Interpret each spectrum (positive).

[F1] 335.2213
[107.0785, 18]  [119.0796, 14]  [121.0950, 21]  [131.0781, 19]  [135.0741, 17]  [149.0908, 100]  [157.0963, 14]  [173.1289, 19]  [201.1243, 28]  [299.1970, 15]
The ion is C20H31O4+. Some main peaks are unassigned, so the spectrum may be mixed. RT = 5.3 min

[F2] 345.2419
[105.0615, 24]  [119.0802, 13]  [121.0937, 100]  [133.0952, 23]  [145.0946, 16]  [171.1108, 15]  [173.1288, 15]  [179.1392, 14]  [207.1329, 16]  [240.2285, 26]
The ion is C22H33O3+. A better scan would help confirm this. Some main peaks are unassigned, so the spectrum may be mixed. RT = 5.5 min

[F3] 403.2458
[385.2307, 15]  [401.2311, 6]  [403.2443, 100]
The ion is C22H36NaO5+. A better scan would help confirm this. RT = 5.5 min

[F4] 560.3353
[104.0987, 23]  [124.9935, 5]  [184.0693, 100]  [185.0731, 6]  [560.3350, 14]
The ion is C28H51NO8P+. A better scan would help confirm this. RT = 5.6 min

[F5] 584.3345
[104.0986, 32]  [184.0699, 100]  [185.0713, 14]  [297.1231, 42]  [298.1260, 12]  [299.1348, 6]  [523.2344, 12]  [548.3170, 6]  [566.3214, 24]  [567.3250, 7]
Best ion formula, uncertain: C30H51NO8P+. RT = 5.8 min

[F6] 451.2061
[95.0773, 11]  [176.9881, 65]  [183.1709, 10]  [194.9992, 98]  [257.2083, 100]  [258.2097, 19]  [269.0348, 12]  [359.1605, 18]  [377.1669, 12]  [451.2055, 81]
Best ion formula, uncertain: C18H37NaO9P+. Another ion of the same compound would help confirm this. RT = 6.0 min

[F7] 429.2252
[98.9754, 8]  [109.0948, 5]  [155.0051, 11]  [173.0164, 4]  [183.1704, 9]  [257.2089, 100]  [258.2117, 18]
The ion is C18H38O9P+. A better scan would help confirm this. RT = 6.0 min

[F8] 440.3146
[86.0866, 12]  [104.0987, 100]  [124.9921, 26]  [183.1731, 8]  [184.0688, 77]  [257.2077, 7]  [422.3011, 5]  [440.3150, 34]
Best ion formula, uncertain: C21H47NO6P+. A better scan would help confirm this. Some main peaks are unassigned, so the spectrum may be mixed. RT = 6.0 min

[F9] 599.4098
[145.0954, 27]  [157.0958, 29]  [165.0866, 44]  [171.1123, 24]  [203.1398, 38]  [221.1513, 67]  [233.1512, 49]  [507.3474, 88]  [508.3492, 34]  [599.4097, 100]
Best ion formula, uncertain: C40H55O4+. A better scan would help confirm this. Some main peaks are unassigned, so the spectrum may be mixed. RT = 6.1 min

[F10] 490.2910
[86.0876, 5]  [104.0990, 33]  [146.9763, 26]  [184.0697, 10]  [285.2407, 27]  [286.2458, 5]  [431.2170, 100] [C19H37NaO7P+ (loss of C3H9N)]  [432.2202, 21]  [433.2254, 4]  [490.2912, 10] [C22H46NNaO7P+ (precursor)]
A weak lead: LPC 14:0, C22H46NO7P, [M+Na]+. RT = 6.1 min

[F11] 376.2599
[208.1422, 5]  [209.1258, 16]  [218.1261, 8]  [275.1747, 10] [C16H23N2O2+ (*c1cc(NC(=O)C(C)(C)C)cc(NC(=O)C(C)(C)C)c1)]  [292.2012, 27] [C16H26N3O2+ (*Nc1cc(NC(=O)C(C)(C)C)cc(NC(=O)C(C)(C)C)c1)]  [293.1852, 14] [C16H25N2O3+ (loss of C5H9N)]  [302.1859, 34] [C17H24N3O2+ (loss of C4H10O)]  [303.1889, 6]  [358.2499, 4] [C21H32N3O2+ (loss of H2O)]  [376.2596, 100] [C21H34N3O3+ (precursor)]
[M+H]+ of C21H33N3O3, probably CC(C)(C)C(=O)Nc1cc(NC(=O)C(C)(C)C)cc(NC(=O)C(C)(C)C)c1. A better scan would help confirm this. RT = 6.1 min.
Structure candidates for C21H33N3O3 [M+H]+, most likely first: CC(C)(C)C(=O)Nc1cc(NC(=O)C(C)(C)C)cc(NC(=O)C(C)(C)C)c1 (0.71); something else (0.29)

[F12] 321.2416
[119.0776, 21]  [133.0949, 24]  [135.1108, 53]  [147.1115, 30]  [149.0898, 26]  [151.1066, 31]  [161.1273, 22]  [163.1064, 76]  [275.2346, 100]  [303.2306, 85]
Best ion formula, uncertain: C20H33O3+. A better scan would help confirm this. Some main peaks are unassigned, so the spectrum may be mixed. RT = 6.2 min

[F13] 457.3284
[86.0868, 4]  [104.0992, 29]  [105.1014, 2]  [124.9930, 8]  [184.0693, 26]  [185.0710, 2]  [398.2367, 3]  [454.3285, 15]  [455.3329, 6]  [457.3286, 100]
The ion is C27H46NaO4+. Another ion of the same compound would help confirm this. RT = 6.2 min

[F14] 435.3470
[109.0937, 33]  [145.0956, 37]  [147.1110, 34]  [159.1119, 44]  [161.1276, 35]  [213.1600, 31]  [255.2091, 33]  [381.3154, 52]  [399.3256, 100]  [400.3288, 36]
C27H47O4+; most likely C27H46O4 as [M+H]+. No structure assigned. Some main peaks are unassigned, so the spectrum may be mixed. RT = 6.2 min

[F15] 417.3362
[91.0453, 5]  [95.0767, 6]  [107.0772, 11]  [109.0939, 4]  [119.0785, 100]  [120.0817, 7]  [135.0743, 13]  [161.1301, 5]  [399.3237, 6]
Best ion formula, uncertain: C27H45O3+. Some main peaks are unassigned, so the spectrum may be mixed. RT = 6.2 min

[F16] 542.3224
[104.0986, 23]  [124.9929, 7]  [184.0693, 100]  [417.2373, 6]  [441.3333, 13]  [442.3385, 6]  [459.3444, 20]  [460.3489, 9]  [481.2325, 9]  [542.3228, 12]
The ion is C28H49NO7P+. RT = 6.2 min

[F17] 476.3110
[104.0989, 22]  [146.9758, 9]  [417.2372, 100] [C19H39NaO6P+ (loss of C3H9N)]  [418.2393, 24]  [473.2730, 5]  [473.3661, 13]  [474.3725, 4]  [476.3120, 10] [C22H48NNaO6P+ (precursor)]
A weak lead: LPC O-14:0, C22H48NO6P, [M+Na]+. RT = 6.2 min

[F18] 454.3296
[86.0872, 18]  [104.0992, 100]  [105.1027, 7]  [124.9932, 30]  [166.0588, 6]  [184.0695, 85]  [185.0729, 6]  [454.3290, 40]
Best ion formula, uncertain: C22H49NO6P+. Some main peaks are unassigned, so the spectrum may be mixed. RT = 6.3 min

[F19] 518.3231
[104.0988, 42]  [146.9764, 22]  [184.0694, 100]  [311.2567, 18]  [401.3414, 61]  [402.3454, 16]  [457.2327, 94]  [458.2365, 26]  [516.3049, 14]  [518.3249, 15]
Best ion formula, uncertain: C26H49NO7P+. A better scan would help confirm this. RT = 6.3 min

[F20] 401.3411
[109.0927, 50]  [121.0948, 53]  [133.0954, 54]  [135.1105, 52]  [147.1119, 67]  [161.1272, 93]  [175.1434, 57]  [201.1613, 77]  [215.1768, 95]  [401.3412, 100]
Best ion formula, uncertain: C27H45O2+. May be an in-source fragment. Some main peaks are unassigned, so the spectrum may be mixed. RT = 6.4 min

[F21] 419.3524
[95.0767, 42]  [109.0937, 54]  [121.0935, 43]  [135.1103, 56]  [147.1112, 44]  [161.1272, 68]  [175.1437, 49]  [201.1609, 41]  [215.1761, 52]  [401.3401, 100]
C27H47O3+; most likely C27H46O3 as [M+H]+. No structure assigned. Some main peaks are unassigned, so the spectrum may be mixed. RT = 6.5 min

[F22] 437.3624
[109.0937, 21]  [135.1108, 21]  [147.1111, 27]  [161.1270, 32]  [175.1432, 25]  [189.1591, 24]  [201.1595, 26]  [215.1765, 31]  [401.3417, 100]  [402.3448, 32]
C27H49O4+; most likely C27H48O4 as [M+H]+. No structure assigned. Some main peaks are unassigned, so the spectrum may be mixed. RT = 6.5 min

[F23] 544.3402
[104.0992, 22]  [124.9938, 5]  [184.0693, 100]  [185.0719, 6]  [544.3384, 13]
The ion is C28H51NO7P+. A better scan would help confirm this. RT = 6.5 min

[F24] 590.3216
[86.0874, 5]  [104.0989, 28]  [146.9764, 21]  [385.2724, 5]  [407.2552, 6]  [531.2484, 100] [C27H41NaO7P+ (loss of C3H9N)]  [532.2513, 31]  [533.2526, 8]  [590.3206, 12] [C30H50NNaO7P+ (precursor)]
A weak lead: LPC 22:6, C30H50NO7P, [M+Na]+. RT = 6.5 min

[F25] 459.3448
[109.0936, 4]  [229.2154, 4] [C14H29O2+]  [285.2412, 100] [C17H33O3+ (loss of C10H15NaO)]  [286.2451, 21]  [459.3436, 76] [C27H48NaO4+ (precursor)]
C27H48NaO4+; most likely C27H48O4 as [M+Na]+. No structure assigned. Class: Steroids and steroid derivatives. Another ion of the same compound would help confirm this. RT = 6.5 min

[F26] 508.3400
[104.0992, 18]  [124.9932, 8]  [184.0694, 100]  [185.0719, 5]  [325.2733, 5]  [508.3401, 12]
The ion is C25H51NO7P+. RT = 6.6 min

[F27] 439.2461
[98.9760, 16]  [109.0936, 15]  [135.1098, 11]  [155.0050, 100]  [201.1630, 11] [C15H21+]  [285.2410, 81] [C17H33O3+ (loss of C3H7O5P)]  [286.2448, 11]  [400.3268, 17]  [401.3378, 19]  [437.1953, 16]
A weak lead: LPG 14:0, C20H41O9P, [M+H-H2O]+. RT = 6.6 min

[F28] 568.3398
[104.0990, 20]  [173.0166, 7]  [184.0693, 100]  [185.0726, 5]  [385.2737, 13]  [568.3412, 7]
The ion is C30H51NO7P+. RT = 6.6 min

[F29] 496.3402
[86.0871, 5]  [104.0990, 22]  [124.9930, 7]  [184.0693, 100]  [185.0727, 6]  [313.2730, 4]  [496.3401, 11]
The ion is C24H51NO7P+. A better scan would help confirm this. RT = 6.6 min

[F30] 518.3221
[104.0991, 29]  [146.9761, 23]  [313.2729, 23] [C19H37O3+]  [314.2763, 5]  [459.2484, 100] [C21H41NaO7P+ (loss of C3H9N)]  [460.2515, 23]  [518.3215, 13] [C24H50NNaO7P+ (precursor)]
A weak lead: LPC 16:0, C24H50NO7P, [M+Na]+. RT = 6.6 min

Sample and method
Source: Kyphosus vaigiensis
Acquired on: maXis
Preparation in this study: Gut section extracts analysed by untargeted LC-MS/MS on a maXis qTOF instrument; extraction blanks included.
Setting: farmed
Material: hindgut
Treatment: Sargassum diet
Title: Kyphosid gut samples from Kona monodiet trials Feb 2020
Tags: fish, seaweed, digestion, metabolomics
Repository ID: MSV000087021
